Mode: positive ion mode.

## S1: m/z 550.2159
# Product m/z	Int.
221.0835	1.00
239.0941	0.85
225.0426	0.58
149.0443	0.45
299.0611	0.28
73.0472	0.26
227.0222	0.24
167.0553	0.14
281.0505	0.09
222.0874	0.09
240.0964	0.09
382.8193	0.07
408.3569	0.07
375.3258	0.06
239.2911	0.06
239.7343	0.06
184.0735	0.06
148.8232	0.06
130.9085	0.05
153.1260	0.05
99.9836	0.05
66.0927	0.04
Likely siloxane background ion. Observed at 599 s.

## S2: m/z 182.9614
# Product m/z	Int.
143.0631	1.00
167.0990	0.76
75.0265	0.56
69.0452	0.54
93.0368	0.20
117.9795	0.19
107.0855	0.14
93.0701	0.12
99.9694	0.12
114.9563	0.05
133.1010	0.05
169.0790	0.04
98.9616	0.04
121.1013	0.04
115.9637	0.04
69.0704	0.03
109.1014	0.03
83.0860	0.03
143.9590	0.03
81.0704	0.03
No confident formula. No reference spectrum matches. Observed at 609 s.

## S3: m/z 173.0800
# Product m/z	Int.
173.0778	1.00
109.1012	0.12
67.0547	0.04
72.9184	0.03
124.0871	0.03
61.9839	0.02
By mass alone: 67.0547 C5H7+. Ranked ion formulas (unconfirmed): C8H13O4+, score 0.38. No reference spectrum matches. Observed at 840 s.

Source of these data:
The study covers: Bacteria, Fungi
MS platform: Q Exactive Plus
Study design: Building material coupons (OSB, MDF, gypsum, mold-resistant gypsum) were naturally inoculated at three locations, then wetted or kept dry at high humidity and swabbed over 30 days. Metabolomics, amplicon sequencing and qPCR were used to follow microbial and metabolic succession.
Material: building material coupon swab
Setting: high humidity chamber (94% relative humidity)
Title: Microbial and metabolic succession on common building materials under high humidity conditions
